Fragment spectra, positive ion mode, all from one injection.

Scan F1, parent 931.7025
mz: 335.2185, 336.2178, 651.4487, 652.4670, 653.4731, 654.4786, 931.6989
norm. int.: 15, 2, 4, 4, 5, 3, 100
ion: C18H32NaO4+, -, -, -, C39H66NaO6+, -, C57H96NaO8+ precursor
Best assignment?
Ion formula probably C57H96NaO8+. It comes off at 12.8 min.

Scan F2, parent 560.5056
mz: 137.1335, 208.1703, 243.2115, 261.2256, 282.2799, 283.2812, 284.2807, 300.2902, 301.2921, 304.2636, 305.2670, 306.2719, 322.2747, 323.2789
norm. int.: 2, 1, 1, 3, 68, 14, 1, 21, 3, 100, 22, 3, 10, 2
ion: -, -, -, -, C18H36NO+, -, -, C18H38NO2+, -, C20H34NO+, -, -, C20H36NO2+, -
Best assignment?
Likely formula C36H65NO3 ([M+H]+, ion C36H66NO3+). It comes off at 11.4 min.
Structure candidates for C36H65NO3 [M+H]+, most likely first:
  CCC=CCC=CCC=CCCCCCCCC(=O)NCCOC(=O)CCCCCCCCCCCCCCC (in silico), p=0.14
  CCC=CCC=CCC=CCCCCCCCC(=O)OCCNC(=O)CCCCCCCCCCCCCCC (in silico), p=0.07
  none of these, p=0.79

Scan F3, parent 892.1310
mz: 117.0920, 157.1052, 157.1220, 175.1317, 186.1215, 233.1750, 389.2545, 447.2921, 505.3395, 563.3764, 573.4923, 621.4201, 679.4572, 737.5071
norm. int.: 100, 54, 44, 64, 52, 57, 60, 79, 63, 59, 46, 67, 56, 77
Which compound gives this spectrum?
Fragments with one fitting formula: 117.0920 C6H13O2+. It comes off at 11.0 min.

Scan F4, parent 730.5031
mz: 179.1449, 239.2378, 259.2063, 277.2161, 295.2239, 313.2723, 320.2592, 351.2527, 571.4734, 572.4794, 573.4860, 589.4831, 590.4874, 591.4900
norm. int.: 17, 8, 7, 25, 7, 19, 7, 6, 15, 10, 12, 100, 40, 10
ion: -, C16H31O+, C18H27O+, C18H29O2+, -, -, C20H34NO2+, C21H35O4+, C37H63O4+, C33H67NO4P+, C37H65O4+, C37H65O5+, -, -
Best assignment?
Likely the lipid PE 34:3;O (C39H72NO9P, [M+H]+). It comes off at 9.6 min.

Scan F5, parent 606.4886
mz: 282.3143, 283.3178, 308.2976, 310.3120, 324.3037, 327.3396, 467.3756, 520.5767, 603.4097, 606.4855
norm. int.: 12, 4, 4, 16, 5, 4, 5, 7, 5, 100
ion: C19H40N+, -, -, C20H40NO+, -, -, -, -, -, C38H65NNaO3+ precursor
Annotation?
Likely formula C38H65NO3 ([M+Na]+, ion C38H65NNaO3+). Another ion of the same compound would help confirm this. It comes off at 11.0 min.

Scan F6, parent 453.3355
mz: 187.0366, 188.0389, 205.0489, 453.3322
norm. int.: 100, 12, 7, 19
ion: C9H8NaO3+, -, -, C28H46NaO3+ precursor
Which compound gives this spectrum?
Ion formula probably C28H46NaO3+. It comes off at 10.6 min.
Structure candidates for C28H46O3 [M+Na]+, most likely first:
  Cc1c(O)cc2c(c1C=O)OC(C)(CCCC(C)CCCC(C)CCCC(C)C)CC2, p=0.11
  Cc1cc(O)c(C=O)c2c1OC(C)(CCCC(C)CCCC(C)CCCC(C)C)CC2, p=0.10
  CC(=O)c1c(O)ccc2c1OC(C)(CCCC(C)CCCC(C)CCCC(C)C)CC2, p=0.06
  CC(=O)c1cc2c(cc1O)OC(C)(CCCC(C)CCCC(C)CCCC(C)C)CC2, p=0.04
  none of these, p=0.69

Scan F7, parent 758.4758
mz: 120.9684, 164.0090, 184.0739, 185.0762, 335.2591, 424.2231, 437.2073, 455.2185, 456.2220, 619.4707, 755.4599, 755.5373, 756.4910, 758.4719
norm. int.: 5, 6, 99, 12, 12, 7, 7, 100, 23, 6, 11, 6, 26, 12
ion: C2H2O4P+, C2H8NNaO4P+, -, -, C21H35O3+, -, -, -, -, -, -, -, -, C41H70NNaO8P+ precursor
What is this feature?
Ion formula probably C41H70NNaO8P+. Class: Glycerophospholipids. It comes off at 10.4 min.

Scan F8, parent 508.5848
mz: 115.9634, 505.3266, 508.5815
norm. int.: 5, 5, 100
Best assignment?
Ion formula probably C35H74N+. A better scan would help confirm this. It comes off at 12.1 min.

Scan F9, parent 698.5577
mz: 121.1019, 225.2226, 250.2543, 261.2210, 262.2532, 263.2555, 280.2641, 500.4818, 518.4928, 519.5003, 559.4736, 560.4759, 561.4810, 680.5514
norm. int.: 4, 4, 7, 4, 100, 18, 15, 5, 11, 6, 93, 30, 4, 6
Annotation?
A weak lead: HexCer 34:2;O2, C40H75NO8, [M+H]+. It comes off at 10.2 min.

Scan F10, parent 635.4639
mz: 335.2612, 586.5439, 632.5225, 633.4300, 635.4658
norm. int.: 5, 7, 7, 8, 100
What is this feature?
Ion formula probably C39H64NaO5+. A better scan would help confirm this. It comes off at 10.9 min.

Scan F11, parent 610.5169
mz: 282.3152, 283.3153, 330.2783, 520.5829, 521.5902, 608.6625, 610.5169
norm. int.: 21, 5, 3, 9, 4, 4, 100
ion: C19H40N+, -, -, -, -, -, C38H69NNaO3+ precursor
Which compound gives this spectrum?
Likely formula C38H69NO3 ([M+Na]+, ion C38H69NNaO3+). Class: Fatty Acyls. Another ion of the same compound would help confirm this. It comes off at 11.9 min.

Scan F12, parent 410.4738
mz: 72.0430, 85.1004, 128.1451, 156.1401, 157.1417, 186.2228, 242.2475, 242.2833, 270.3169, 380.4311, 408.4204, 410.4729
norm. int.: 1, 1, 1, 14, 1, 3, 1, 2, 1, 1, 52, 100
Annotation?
Ion formula probably C28H60N+. A better scan would help confirm this. It comes off at 11.0 min.

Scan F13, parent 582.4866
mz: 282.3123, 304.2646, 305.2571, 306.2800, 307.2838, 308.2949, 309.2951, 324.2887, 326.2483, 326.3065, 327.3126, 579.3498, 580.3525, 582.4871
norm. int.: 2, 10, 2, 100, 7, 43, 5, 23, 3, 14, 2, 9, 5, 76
ion: -, C20H34NO+, -, C20H36NO+, -, C20H38NO+, -, -, -, C20H40NO2+, -, -, -, C36H65NNaO3+ precursor
Identity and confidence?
Likely formula C36H65NO3 ([M+Na]+, ion C36H65NNaO3+). Another ion of the same compound would help confirm this. It comes off at 11.4 min.

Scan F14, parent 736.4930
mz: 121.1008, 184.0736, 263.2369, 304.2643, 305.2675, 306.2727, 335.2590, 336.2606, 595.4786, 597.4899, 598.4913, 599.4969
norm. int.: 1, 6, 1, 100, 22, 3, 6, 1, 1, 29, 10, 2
ion: -, C5H15NO4P+, -, C20H34NO+, -, -, C21H35O3+, -, -, C39H65O4+, -, -
Which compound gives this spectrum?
[M+H]+ of C41H70NO8P; probably LNAPE 36:6|LNAPE 18:3/N-18:3, CCC=CCC=CCC=CCCCCCCCC(=O)NCCOP(=O)(O)OCC(O)COC(=O)CCCCCCCC=CCC=CCC=CCC or a near isomer. It comes off at 10.4 min.
Structure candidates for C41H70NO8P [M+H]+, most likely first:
  LNAPE 36:6|LNAPE 18:3/N-18:3, CCC=CCC=CCC=CCCCCCCCC(=O)NCCOP(=O)(O)OCC(O)COC(=O)CCCCCCCC=CCC=CCC=CCC, p=0.78
  none of these, p=0.22

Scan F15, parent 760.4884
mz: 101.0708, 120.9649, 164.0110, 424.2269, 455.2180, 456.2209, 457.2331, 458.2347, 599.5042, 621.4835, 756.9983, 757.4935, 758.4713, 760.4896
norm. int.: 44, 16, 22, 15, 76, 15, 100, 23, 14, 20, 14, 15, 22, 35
ion: -, -, -, C22H35NO5P+, -, -, -, -, -, -, -, -, -, C41H72NNaO8P+ precursor
What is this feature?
Ion formula probably C41H72NNaO8P+. It comes off at 11.9 min.
Structure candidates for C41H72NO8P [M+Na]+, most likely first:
  LNAPE 36:5|LNAPE 18:2/N-18:3, CCC=CCC=CCC=CCCCCCCCC(=O)NCCOP(=O)(O)OCC(O)COC(=O)CCCCCCCC=CCC=CCCCCC, p=0.30
  none of these, p=0.70

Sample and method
Source given for the study: food metagenome
Acquired on: maXis
Preparation in this study: Standard ethanol extraction; C18 reversed-phase UHPLC; Bruker maXis Impact QTOF, positive polarity LC-MS/MS.
Run details: material: cranberry bean; extract: ethanol; method: C18 RP-UHPLC, positive mode, maXis Impact
Project: GFOP - Food - Plate11 grain nut
